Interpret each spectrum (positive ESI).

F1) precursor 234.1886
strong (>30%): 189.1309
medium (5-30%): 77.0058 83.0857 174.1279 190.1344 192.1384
Mass differences fit C2H7N to 189.1309. Formula candidates: C12H28NOS+ (score 0.36, explains 53%). Observed at 186 s.

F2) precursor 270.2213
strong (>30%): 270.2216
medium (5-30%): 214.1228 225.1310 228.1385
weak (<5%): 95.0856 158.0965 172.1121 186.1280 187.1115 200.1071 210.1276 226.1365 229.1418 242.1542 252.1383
The ion is C19H28N+. This scan alone may not settle the call. Observed at 188 s.

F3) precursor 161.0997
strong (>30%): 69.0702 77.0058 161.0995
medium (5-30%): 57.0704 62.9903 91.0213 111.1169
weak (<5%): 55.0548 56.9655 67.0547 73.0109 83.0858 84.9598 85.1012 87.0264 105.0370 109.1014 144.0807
C8H17OS+; most likely C8H16OS as [M+H]+. No structure assigned. Confidence 0.85. Observed at 189 s.
Peak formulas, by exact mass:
55.0548 = C4H7+
57.0704 = C4H9+
62.9903 = CH3OS+ (C7H14 lost)
67.0547 = C5H7+ (C3H10OS lost)
69.0702 = C5H9+ (C3H8OS lost)
73.0109 = C3H5S+ (C5H12O lost)
77.0058 = C2H5OS+ (C6H12 lost)
83.0858 = C6H11+ (C2H6OS lost)
85.1012 = C6H13+ (C2H4OS lost)
87.0264 = C4H7S+ (C4H10O lost)
91.0213 = C3H7OS+ (C5H10 lost)
105.0370 = C4H9OS+ (C4H8 lost)
109.1014 = C8H13+ (H4OS lost)
111.1169 = C8H15+ (H2OS lost)
161.0995 = C8H17OS+ precursor
Chance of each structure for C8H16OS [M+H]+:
22% 1-sulfinyloctane, CCCCCCCC=S=O
4% 3-butyl-1-oxido-2,3,4,5-tetrahydrothiophen-1-ium, CCCCC1CC[S+]([O-])C1
4% 2,4,6-trimethylthiane 1-oxide, CC1CC(C)S(=O)C(C)C1
70% not listed

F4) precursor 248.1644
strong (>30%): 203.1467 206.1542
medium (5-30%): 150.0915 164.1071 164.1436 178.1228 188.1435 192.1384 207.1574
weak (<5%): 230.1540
C15H22NO2+; most likely C15H21NO2 as [M+H]+. No structure assigned. Confidence 0.86. Observed at 189 s.
Peak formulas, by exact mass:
150.0915 = C9H12NO+ (C6H10O lost)
164.1071 = C10H14NO+ (C5H8O lost)
164.1436 = C11H18N+ (C4H4O2 lost)
178.1228 = C11H16NO+ (C4H6O lost)
188.1435 = C13H18N+ (C2H4O2 lost)
192.1384 = C12H18NO+ (C3H4O lost)
206.1542 = C13H20NO+ (C2H2O lost)
230.1540 = C15H20NO+ (H2O lost)

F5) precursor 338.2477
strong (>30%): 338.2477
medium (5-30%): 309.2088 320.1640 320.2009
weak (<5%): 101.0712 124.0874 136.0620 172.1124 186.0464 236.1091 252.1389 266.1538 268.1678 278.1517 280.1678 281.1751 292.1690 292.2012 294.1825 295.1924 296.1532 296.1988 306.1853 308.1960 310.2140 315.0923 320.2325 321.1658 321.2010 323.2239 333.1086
Ion formula probably C23H32NO+. Possibly formed in the source. Observed at 193 s.

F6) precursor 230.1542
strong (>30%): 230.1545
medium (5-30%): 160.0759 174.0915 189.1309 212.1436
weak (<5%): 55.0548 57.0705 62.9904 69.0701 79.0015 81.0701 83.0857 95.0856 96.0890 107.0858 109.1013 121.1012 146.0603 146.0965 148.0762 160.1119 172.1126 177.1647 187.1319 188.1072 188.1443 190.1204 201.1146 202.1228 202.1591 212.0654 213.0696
The ion is C15H20NO+. Confidence 1.00. Observed at 193 s.
Peak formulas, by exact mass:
55.0548 = C4H7+
57.0705 = C4H9+
69.0701 = C5H9+
81.0701 = C6H9+
83.0857 = C6H11+
95.0856 = C7H11+
107.0858 = C8H11+
109.1013 = C8H13+
121.1012 = C9H13+
146.0603 = C9H8NO+ (C6H12 lost)
146.0965 = C10H12N+ (C5H8O lost)
148.0762 = C9H10NO+ (C6H10 lost)
160.0759 = C10H10NO+ (C5H10 lost)
160.1119 = C11H14N+ (C4H6O lost)
172.1126 = C12H14N+ (C3H6O lost)
174.0915 = C11H12NO+ (C4H8 lost)
188.1072 = C12H14NO+ (C3H6 lost)
188.1443 = C13H18N+ (C2H2O lost)
202.1228 = C13H16NO+ (C2H4 lost)
202.1591 = C14H20N+ (CO lost)
212.1436 = C15H18N+ (H2O lost)
230.1545 = C15H20NO+ precursor

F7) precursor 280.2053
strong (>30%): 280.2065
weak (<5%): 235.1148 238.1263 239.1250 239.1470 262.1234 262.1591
Ion formula probably C20H26N+. This scan alone may not settle the call. Observed at 195 s.

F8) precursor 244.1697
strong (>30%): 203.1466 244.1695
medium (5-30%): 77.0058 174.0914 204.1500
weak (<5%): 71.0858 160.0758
The ion is C16H22NO+. Much of the strong signal is not assigned to this ion. Observed at 195 s.

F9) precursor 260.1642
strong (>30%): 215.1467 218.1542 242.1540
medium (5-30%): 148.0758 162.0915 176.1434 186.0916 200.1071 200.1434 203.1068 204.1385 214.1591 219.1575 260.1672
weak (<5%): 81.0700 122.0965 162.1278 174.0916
C16H22NO2+; most likely C16H21NO2 as [M+H]+. No structure assigned. Confidence 0.88. Observed at 196 s.
Peak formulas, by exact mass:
81.0700 = C6H9+
122.0965 = C8H12N+
148.0758 = C9H10NO+
162.0915 = C10H12NO+ (C6H10O lost)
162.1278 = C11H16N+ (C5H6O2 lost)
174.0916 = C11H12NO+ (C5H10O lost)
176.1434 = C12H18N+ (C4H4O2 lost)
186.0916 = C12H12NO+ (C4H10O lost)
200.1071 = C13H14NO+ (C3H8O lost)
200.1434 = C14H18N+ (C2H4O2 lost)
203.1068 = C13H15O2+ (C3H7N lost)
204.1385 = C13H18NO+ (C3H4O lost)
214.1591 = C15H20N+ (CH2O2 lost)
218.1542 = C14H20NO+ (C2H2O lost)
242.1540 = C16H20NO+ (H2O lost)
260.1672 = C16H22NO2+ precursor

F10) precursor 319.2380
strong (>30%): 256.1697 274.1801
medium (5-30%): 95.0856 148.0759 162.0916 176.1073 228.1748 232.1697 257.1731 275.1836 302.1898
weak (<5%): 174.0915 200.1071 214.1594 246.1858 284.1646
Ion formula probably C19H31N2O2+. Confidence 0.72. Observed at 197 s.
Peak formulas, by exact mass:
95.0856 = C7H11+
148.0759 = C9H10NO+
162.0916 = C10H12NO+
174.0915 = C11H12NO+
176.1073 = C11H14NO+
214.1594 = C15H20N+
228.1748 = C16H22N+ (C3H9NO2 lost)
232.1697 = C15H22NO+ (C4H9NO lost)
246.1858 = C16H24NO+ (C3H7NO lost)
256.1697 = C17H22NO+ (C2H9NO lost)
274.1801 = C17H24NO2+ (C2H7N lost)

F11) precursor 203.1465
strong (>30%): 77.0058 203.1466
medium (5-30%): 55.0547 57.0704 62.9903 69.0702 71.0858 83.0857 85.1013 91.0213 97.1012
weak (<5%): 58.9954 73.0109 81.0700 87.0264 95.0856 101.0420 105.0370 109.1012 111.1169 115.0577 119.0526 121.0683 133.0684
C11H23OS+; most likely C11H22OS as [M+H]+. No structure assigned. Confidence 0.76. Observed at 199 s.
Peak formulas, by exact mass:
55.0547 = C4H7+
57.0704 = C4H9+
58.9954 = C2H3S+
62.9903 = CH3OS+
69.0702 = C5H9+
71.0858 = C5H11+
73.0109 = C3H5S+
77.0058 = C2H5OS+
81.0700 = C6H9+
83.0857 = C6H11+
85.1013 = C6H13+
87.0264 = C4H7S+
91.0213 = C3H7OS+
95.0856 = C7H11+
97.1012 = C7H13+
101.0420 = C5H9S+
105.0370 = C4H9OS+ (C7H14 lost)
109.1012 = C8H13+ (C3H10OS lost)
111.1169 = C8H15+ (C3H8OS lost)
115.0577 = C6H11S+ (C5H12O lost)
119.0526 = C5H11OS+ (C6H12 lost)
121.0683 = C5H13OS+ (C6H10 lost)
133.0684 = C6H13OS+ (C5H10 lost)
203.1466 = C11H23OS+ precursor

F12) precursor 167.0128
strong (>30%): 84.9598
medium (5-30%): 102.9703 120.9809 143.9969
Probably not a sample metabolite as such: calcium adduct ion, CaC5H7N2O2+. Confidence 0.89. Observed at 203 s.

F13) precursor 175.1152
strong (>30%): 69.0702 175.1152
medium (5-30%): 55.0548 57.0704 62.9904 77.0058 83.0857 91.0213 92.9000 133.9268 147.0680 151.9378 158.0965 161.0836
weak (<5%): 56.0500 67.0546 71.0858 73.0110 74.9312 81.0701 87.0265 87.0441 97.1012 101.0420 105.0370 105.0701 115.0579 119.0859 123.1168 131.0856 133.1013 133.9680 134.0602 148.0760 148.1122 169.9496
Ion formula probably C9H19OS+. Confidence 0.55. Observed at 204 s.
Peak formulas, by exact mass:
55.0548 = C4H7+
57.0704 = C4H9+
62.9904 = CH3OS+
67.0546 = C5H7+
69.0702 = C5H9+
71.0858 = C5H11+
73.0110 = C3H5S+
77.0058 = C2H5OS+ (C7H14 lost)
81.0701 = C6H9+ (C3H10OS lost)
83.0857 = C6H11+ (C3H8OS lost)
87.0265 = C4H7S+ (C5H12O lost)
91.0213 = C3H7OS+ (C6H12 lost)
97.1012 = C7H13+ (C2H6OS lost)
101.0420 = C5H9S+ (C4H10O lost)
105.0370 = C4H9OS+ (C5H10 lost)
115.0579 = C6H11S+ (C3H8O lost)
123.1168 = C9H15+ (H4OS lost)
175.1152 = C9H19OS+ precursor
Chance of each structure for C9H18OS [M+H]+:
13% CCCCCCCCC=S=O (in silico)
87% not listed

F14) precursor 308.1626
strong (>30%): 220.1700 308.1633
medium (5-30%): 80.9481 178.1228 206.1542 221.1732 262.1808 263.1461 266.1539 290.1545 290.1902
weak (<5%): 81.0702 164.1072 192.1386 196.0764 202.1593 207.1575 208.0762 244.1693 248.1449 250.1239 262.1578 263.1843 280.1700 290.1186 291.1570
Mass differences fit C2H2O to 266.1539. Formula candidates: C20H22NO2+ (score 0.65, explains 62%). Top candidate: [M+H]+ of C20H21NO2. Under C20H22NO2+: peaks explained: 290.1545 C20H20NO+, 280.1700 C19H22NO+, 266.1539 C18H20NO+, 262.1578 C19H20N+, 250.1239 C17H16NO+, 248.1449 C18H18N+, 208.0762 C14H10NO+, 196.0764 C13H10NO+, 192.1386 C12H18NO+, 178.1228 C11H16NO+, 164.1072 C10H14NO+, 81.0702 C6H9+. Observed at 205 s.

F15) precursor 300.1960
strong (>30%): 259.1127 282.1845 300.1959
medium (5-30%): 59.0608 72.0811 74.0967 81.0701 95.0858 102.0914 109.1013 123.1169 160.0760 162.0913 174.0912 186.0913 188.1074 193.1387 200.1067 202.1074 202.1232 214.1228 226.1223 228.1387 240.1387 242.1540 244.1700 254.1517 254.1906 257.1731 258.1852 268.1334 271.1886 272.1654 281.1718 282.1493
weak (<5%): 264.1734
Ion formula probably C19H26NO2+. Confidence 0.84. Observed at 208 s.
Peak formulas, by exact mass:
72.0811 = C4H10N+
74.0967 = C4H12N+
81.0701 = C6H9+
95.0858 = C7H11+
102.0914 = C5H12NO+
109.1013 = C8H13+
123.1169 = C9H15+
160.0760 = C10H10NO+
162.0913 = C10H12NO+
174.0912 = C11H12NO+
186.0913 = C12H12NO+
188.1074 = C12H14NO+
200.1067 = C13H14NO+
202.1232 = C13H16NO+ (C6H10O lost)
214.1228 = C14H16NO+ (C5H10O lost)
226.1223 = C15H16NO+ (C4H10O lost)
228.1387 = C15H18NO+ (C4H8O lost)
240.1387 = C16H18NO+ (C3H8O lost)
242.1540 = C16H20NO+ (C3H6O lost)
244.1700 = C16H22NO+ (C3H4O lost)
254.1906 = C18H24N+ (CH2O2 lost)
258.1852 = C17H24NO+ (C2H2O lost)
264.1734 = C19H22N+ (2 H2O lost)
272.1654 = C17H22NO2+ (C2H4 lost)
282.1845 = C19H24NO+ (H2O lost)
300.1959 = C19H26NO2+ precursor

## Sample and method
Source given for the study: environmental samples
Mass spectrometer: Q Exactive
Preparation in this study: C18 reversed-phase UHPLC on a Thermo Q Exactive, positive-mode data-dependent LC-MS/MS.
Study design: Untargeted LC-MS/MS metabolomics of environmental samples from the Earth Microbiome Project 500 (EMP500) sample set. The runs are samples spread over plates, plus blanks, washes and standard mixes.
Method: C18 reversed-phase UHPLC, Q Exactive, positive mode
Study: EMP 500 Metabolomics
Accession: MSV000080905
